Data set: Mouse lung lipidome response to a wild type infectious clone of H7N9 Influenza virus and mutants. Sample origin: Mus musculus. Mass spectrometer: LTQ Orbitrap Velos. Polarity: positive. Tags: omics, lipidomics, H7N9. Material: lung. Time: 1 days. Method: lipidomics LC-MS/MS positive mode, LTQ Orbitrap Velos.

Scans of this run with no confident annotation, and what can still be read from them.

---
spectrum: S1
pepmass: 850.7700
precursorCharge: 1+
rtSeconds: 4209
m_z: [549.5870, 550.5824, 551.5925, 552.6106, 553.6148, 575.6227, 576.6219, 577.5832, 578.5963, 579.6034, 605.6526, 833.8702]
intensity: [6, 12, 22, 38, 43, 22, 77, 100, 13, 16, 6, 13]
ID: Best ion formula, uncertain: C53H102NO6+. What was isolated is the M+2 isotope of that ion.

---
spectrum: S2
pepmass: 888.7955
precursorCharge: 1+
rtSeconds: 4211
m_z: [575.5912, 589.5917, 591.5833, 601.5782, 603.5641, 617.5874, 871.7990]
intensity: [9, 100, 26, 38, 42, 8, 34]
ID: Best ion formula, uncertain: C56H106NO6+.
Assigned peaks: 589.5917 C40H77O2+; 601.5782 C40H75NO2+•; 871.7990 C56H105NO5+•

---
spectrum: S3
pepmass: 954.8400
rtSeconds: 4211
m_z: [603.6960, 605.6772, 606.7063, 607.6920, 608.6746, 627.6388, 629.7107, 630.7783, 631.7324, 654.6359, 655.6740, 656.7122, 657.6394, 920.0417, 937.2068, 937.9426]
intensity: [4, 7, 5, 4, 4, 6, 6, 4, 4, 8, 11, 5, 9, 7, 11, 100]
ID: Best ion formula, uncertain: C61H112NO6+. Much of the strong signal is not assigned to this ion.

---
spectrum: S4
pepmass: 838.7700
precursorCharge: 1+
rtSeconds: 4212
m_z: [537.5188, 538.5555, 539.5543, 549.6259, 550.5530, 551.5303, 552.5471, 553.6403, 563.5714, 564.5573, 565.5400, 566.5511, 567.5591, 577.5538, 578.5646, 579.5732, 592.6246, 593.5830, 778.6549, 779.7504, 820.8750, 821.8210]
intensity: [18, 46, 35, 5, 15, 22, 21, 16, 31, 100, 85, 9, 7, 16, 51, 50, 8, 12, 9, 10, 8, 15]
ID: Best ion formula, uncertain: C52H102NO6+. What was isolated is the M+2 isotope of that ion.

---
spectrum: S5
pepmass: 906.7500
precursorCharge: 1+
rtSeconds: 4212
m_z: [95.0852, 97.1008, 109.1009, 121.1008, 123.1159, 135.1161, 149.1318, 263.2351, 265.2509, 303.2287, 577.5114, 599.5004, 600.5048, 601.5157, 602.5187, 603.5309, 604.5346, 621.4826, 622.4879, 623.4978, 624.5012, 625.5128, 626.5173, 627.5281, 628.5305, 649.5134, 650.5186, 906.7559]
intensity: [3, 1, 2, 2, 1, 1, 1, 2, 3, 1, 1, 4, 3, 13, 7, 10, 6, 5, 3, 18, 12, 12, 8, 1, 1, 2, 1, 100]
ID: Best ion formula, uncertain: C58H100NO6+. This scan alone may not settle the call.
Assigned peaks: 95.0852 C7H11+; 97.1008 C7H13+; 109.1009 C8H13+; 121.1008 C9H13+; 123.1159 C9H15+; 135.1161 C10H15+; 149.1318 C11H17+; 263.2351 C18H31O+; 265.2509 C18H33O+; 599.5004 C39H67O4+; 601.5157 C39H69O4+; 603.5309 C39H71O4+; 621.4826 C41H65O4+; 623.4978 C41H67O4+; 628.5305 C40H70NO4+; 649.5134 C43H69O4+; 906.7559 precursor

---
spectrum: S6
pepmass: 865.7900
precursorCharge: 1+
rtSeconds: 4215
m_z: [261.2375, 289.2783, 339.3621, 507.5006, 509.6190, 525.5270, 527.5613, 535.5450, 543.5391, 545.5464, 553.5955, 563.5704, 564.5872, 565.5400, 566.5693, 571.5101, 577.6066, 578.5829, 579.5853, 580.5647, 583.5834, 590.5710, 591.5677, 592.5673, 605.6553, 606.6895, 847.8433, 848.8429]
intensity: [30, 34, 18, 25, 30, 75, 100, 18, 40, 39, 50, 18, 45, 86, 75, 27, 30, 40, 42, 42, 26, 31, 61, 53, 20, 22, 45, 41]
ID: Best ion formula, uncertain: C53H105N2O6+. Another ion of the same compound would help confirm this.

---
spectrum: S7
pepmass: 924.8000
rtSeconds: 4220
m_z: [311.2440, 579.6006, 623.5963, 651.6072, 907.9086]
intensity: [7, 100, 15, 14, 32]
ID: Ion formula C59H106NO6+; adduct and structure open. This scan alone may not settle the call.

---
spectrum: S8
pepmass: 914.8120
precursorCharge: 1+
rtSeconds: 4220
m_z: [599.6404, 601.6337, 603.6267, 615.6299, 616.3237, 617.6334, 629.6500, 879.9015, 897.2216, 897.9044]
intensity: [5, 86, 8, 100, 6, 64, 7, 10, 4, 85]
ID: Best ion formula, uncertain: C58H108NO6+.

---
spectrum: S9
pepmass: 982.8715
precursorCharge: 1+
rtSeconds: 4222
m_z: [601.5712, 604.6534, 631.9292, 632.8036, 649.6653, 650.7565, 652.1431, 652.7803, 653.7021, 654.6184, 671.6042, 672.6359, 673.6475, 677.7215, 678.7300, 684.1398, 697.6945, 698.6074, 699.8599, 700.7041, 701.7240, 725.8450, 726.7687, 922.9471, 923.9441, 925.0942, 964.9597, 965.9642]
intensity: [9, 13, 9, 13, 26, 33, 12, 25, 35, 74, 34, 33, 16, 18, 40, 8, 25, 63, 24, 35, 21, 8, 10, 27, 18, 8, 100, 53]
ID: Best ion formula, uncertain: C63H116NO6+.

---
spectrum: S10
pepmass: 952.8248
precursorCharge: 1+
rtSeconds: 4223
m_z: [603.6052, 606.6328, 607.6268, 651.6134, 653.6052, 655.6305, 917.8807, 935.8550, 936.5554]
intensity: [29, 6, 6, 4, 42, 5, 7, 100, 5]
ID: Best ion formula, uncertain: C61H110NO6+. This scan alone may not settle the call. Much of the strong signal is not assigned to this ion.

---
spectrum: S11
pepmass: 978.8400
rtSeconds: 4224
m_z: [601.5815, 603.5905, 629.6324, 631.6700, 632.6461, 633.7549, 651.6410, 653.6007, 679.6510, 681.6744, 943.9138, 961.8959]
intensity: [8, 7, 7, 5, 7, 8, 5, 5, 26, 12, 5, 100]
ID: Ion formula C63H112NO6+; adduct and structure open. This scan alone may not settle the call. Much of the strong signal is not assigned to this ion.

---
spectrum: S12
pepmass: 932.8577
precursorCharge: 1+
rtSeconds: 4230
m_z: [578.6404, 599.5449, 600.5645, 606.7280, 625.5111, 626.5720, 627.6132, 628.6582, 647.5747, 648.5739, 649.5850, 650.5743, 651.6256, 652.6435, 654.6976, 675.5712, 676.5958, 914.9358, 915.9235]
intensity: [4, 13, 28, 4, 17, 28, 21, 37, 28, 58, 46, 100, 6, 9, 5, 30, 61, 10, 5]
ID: Best ion formula, uncertain: C59H114NO6+.

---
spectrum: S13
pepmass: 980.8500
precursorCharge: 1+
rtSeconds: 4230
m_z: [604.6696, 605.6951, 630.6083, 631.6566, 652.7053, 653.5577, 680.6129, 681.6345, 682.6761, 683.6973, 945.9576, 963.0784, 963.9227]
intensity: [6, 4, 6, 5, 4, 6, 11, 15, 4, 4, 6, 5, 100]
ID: Best ion formula, uncertain: C63H112NO6+. What was isolated is the M+2 isotope of that ion.

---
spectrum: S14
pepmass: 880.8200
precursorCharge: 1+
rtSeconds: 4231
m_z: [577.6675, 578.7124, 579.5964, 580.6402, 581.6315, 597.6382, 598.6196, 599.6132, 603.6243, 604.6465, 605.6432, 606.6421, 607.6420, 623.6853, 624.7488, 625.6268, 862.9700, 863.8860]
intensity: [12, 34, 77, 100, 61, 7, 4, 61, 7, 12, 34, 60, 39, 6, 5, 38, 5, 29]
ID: Best ion formula, uncertain: C55H108NO6+. What was isolated is the M+2 isotope of that ion.

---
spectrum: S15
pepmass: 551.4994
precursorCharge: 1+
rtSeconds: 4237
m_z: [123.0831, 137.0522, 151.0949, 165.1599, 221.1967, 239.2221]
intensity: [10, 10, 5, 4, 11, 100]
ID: Ion formula C35H67O4+; adduct and structure open. This scan alone may not settle the call.

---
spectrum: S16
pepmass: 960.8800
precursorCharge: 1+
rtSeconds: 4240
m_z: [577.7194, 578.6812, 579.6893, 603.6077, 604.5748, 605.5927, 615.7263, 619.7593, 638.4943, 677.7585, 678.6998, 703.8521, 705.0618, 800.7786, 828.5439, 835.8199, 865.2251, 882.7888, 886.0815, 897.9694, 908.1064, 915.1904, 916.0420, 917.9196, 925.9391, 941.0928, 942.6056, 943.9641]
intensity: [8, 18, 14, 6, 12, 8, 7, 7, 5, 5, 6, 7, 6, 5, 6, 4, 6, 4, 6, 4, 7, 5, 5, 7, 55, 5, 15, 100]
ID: Best ion formula, uncertain: C61H116NO6+. What was isolated is the M+2 isotope of that ion.

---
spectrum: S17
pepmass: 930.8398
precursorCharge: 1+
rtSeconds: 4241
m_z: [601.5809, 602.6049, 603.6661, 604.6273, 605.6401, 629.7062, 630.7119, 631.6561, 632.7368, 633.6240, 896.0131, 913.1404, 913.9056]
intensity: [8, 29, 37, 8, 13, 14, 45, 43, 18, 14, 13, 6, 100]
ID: Best ion formula, uncertain: C59H112NO6+. This scan alone may not settle the call.

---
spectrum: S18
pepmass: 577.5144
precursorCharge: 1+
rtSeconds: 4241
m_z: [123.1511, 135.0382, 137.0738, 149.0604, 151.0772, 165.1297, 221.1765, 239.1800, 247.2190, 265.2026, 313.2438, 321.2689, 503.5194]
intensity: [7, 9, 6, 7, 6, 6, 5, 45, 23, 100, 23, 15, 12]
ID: Ion formula C37H69O4+; adduct and structure open. This scan alone may not settle the call. Much of the strong signal is not assigned to this ion.

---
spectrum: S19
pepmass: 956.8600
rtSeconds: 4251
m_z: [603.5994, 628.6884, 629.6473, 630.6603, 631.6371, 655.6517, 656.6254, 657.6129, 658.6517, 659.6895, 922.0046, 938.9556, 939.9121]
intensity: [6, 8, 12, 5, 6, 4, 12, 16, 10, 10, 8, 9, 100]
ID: Best ion formula, uncertain: C61H114NO6+. Much of the strong signal is not assigned to this ion.
